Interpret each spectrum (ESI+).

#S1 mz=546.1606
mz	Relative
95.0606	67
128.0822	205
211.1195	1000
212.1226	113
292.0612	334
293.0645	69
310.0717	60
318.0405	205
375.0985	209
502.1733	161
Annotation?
Ranked ion formulas (unconfirmed): C27H24N5O8+ (score 0.32, explains 89%). Neutral losses: CO2 to 502.1733. Low-mass fragments fit 128.0822 C5H10N3O+, 95.0606 C5H7N2+. Retention 10.8 min.

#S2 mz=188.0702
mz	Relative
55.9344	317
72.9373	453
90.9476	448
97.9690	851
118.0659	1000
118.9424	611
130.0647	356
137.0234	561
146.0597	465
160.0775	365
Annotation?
The ion is C11H10NO2+. Some main peaks are unassigned, so the spectrum may be mixed. Retention 11.2 min.

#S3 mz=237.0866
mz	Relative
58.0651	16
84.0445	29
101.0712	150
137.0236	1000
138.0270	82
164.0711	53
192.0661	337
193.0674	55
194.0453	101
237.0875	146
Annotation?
Tentatively CC1OC(c2cccc(O)c2O)=NC1C(N)=O (C11H12N2O4, [M+H]+). Likely class: Carboxylic acids and derivatives. Retention 10.7 min.
Structure candidates for C11H12N2O4 [M+H]+, most likely first: CC1OC(c2cccc(O)c2O)=NC1C(N)=O: 0.69; none of these: 0.31
Peaks: 237.0875 C11H13N2O4+ precursor; 194.0453 C9H8NO4+; 192.0661 C10H10NO3+; 164.0711 C9H10NO2+; 137.0236 C7H5O3+; 101.0712 C4H9N2O+

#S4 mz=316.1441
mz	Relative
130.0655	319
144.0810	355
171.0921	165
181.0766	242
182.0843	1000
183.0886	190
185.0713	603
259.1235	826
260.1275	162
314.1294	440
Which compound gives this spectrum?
Reads as calcium adduct ion (CaC16H24N2O2+). Retention 11.2 min.

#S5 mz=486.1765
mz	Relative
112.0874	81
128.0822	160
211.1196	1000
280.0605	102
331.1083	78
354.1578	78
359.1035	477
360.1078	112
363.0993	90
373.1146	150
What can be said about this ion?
Low-mass fragments fit 128.0822 C5H10N3O+, 112.0874 C5H10N3+. Retention 10.8 min.

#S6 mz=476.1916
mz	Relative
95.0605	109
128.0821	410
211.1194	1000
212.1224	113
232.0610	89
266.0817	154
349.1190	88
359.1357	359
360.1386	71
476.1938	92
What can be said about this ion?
Ranked ion formulas (unconfirmed): C25H26N5O5+ (score 0.15, explains 87%). Low-mass fragments fit 128.0821 C5H10N3O+, 95.0605 C5H7N2+. Retention 11.4 min.

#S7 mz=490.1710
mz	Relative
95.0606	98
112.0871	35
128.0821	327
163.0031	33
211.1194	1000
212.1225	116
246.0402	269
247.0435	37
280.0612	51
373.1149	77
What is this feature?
C25H24N5O6+; most likely C25H23N5O6 as [M+H]+. No structure assigned. Retention 11.5 min.
Peaks: 373.1149 C17H17N4O6+; 280.0612 C16H10NO4+; 246.0402 C12H8NO5+; 211.1194 C9H15N4O2+; 128.0821 C5H10N3O+; 95.0606 C5H7N2+

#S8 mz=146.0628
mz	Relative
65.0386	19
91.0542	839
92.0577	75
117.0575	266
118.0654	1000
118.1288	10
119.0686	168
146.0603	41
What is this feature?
Unassigned. Retention 11.5 min.

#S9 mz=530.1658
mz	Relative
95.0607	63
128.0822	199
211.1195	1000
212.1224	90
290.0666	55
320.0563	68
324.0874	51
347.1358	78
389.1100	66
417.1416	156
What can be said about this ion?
Ranked ion formulas (unconfirmed): C27H24N5O7+ (score 0.10, explains 91%). Low-mass fragments fit 128.0822 C5H10N3O+, 95.0607 C5H7N2+. Retention 11.2 min.

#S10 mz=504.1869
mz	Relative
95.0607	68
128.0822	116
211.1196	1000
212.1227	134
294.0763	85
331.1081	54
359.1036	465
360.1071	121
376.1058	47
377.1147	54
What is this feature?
Tentative composition C26H26N5O6+. Retention 10.7 min.
Peaks: 377.1147 C21H17N2O5+; 359.1036 C21H15N2O4+; 331.1081 C20H15N2O3+; 294.0763 C17H12NO4+; 211.1196 C9H15N4O2+; 128.0822 C5H10N3O+; 95.0607 C5H7N2+

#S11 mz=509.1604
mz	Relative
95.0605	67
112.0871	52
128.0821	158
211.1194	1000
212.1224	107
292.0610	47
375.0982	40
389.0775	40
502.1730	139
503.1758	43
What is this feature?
Low-mass fragments fit 128.0821 C5H10N3O+, 112.0871 C5H10N3+, 95.0605 C5H7N2+. Retention 11.0 min.

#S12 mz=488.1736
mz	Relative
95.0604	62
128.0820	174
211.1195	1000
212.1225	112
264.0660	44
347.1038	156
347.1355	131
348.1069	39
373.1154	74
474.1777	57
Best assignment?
Low-mass fragments fit 128.0820 C5H10N3O+, 95.0604 C5H7N2+. Retention 11.1 min.

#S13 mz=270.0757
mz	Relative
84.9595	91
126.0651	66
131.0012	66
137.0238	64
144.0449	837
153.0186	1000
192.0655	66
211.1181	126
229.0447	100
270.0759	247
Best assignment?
Tentative composition C15H12NO4+. Retention 10.7 min.
Peaks: 270.0759 C15H12NO4+ precursor; 153.0186 C7H5O4+; 144.0449 C9H6NO+; 137.0238 C7H5O3+

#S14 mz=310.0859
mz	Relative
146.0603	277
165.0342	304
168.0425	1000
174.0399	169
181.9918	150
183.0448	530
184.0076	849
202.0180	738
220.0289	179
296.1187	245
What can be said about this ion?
Reads as calcium adduct ion (CaC9H22N2O5S+). Retention 11.6 min.

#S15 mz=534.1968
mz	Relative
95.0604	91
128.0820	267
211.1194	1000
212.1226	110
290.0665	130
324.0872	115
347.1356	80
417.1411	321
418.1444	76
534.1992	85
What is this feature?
Ranked ion formulas (unconfirmed): C27H28N5O7+ (score 0.20, explains 92%). Low-mass fragments fit 128.0820 C5H10N3O+, 95.0604 C5H7N2+. Retention 11.2 min.

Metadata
Organism: Pseudomonas putida
Instrument: maXis
Preparation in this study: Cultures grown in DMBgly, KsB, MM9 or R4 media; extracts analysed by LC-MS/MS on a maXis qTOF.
Strain: BW11M1
Medium: DMBgly
Title: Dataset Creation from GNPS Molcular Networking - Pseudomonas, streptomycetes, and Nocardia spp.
